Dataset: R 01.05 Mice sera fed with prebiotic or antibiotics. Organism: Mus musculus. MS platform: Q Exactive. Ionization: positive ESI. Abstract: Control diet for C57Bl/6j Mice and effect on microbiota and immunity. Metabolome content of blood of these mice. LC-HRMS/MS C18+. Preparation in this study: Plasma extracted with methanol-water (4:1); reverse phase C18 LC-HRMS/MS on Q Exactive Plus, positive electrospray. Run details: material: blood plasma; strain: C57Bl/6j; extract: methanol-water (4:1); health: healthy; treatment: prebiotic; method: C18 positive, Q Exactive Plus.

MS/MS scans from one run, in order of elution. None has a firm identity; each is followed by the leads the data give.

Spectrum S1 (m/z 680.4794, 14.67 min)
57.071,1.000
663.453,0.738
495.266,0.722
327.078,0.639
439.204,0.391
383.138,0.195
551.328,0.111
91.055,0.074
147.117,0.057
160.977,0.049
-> [M+NH4]+ of C42H63O4P, probably Tris(2,4-di-tert-butylphenyl)phosphate, CC(C)(C)c1ccc(OP(=O)(Oc2ccc(C(C)(C)C)cc2C(C)(C)C)Oc2ccc(C(C)(C)C)cc2C(C)(C)C)c(C(C)(C)C)c1.
Ranked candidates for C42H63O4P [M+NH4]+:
  Tris(2,4-di-tert-butylphenyl)phosphate, CC(C)(C)c1ccc(OP(=O)(Oc2ccc(C(C)(C)C)cc2C(C)(C)C)Oc2ccc(C(C)(C)C)cc2C(C)(C)C)c(C(C)(C)C)c1: 0.73
  something else: 0.27
Assigned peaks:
  439.204 C26H32O4P+
  327.078 C18H16O4P+
  147.117 C11H15+
  91.055 C7H7+
  57.071 C4H9+ (piece *C(C)(C)C)

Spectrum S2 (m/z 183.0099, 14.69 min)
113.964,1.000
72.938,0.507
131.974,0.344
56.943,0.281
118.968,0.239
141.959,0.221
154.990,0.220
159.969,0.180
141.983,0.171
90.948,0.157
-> Reads as inorganic or metal-containing ion.

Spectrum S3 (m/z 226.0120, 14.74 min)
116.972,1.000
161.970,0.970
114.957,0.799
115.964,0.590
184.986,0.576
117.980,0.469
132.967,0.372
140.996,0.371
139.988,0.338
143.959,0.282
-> Reads as inorganic or metal-containing ion.

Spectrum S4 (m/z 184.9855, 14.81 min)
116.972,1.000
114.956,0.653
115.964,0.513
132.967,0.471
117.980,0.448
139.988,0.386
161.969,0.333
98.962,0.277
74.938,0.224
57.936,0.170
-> Reads as inorganic or metal-containing ion.

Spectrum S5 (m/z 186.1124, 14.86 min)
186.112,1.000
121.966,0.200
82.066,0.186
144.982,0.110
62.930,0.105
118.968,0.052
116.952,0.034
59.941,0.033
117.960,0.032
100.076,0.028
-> Reads as inorganic or metal-containing ion. This scan alone may not settle the call.

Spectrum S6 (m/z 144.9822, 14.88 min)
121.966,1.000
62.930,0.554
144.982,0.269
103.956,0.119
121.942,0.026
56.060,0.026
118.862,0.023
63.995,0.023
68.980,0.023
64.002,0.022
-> Reads as inorganic or metal-containing ion.

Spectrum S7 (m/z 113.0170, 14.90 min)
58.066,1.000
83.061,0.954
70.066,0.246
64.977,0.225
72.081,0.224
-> No formula scored well. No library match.

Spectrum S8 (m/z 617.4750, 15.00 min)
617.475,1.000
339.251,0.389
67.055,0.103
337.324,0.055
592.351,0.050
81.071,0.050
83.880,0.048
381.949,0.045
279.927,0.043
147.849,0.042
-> Fragments with one fitting formula: 81.071 C6H9+, 67.055 C5H7+. No formula scored well. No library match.

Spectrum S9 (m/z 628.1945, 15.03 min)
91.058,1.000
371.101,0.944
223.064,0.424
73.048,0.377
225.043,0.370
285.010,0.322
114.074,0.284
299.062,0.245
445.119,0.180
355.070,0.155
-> Reads as siloxane background ion.

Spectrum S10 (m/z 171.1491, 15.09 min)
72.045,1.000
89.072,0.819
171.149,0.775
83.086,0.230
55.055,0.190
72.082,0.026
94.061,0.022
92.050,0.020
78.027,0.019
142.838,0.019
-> Ion C9H19N2O+, likely [M+H]+ of C9H18N2O; structure open.
Ranked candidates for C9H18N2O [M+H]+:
  3-Cyclohexyl-1,1-dimethylurea, CN(C)C(=O)NC1CCCCC1: 0.28
  something else: 0.72
Assigned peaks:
  171.149 precursor
  89.072 C3H9N2O+ loss of C6H10
  83.086 C6H11+ loss of C3H8N2O
  72.045 C3H6NO+ loss of C6H13N
  55.055 C4H7+

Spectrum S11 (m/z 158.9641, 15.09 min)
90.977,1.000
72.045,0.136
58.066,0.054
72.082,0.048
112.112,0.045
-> No formula scored well. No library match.

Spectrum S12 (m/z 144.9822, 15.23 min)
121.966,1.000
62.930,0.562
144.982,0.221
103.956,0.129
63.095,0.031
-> Reads as inorganic or metal-containing ion.

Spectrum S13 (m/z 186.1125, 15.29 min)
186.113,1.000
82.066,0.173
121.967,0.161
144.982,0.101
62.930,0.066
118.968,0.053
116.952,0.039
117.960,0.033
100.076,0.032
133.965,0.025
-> Reads as inorganic or metal-containing ion. This scan alone may not settle the call.

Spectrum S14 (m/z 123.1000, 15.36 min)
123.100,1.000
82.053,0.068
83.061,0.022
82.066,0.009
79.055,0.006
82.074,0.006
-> No formula scored well. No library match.

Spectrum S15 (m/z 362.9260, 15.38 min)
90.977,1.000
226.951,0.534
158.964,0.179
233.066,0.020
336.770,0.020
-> Reads as inorganic or metal-containing ion.
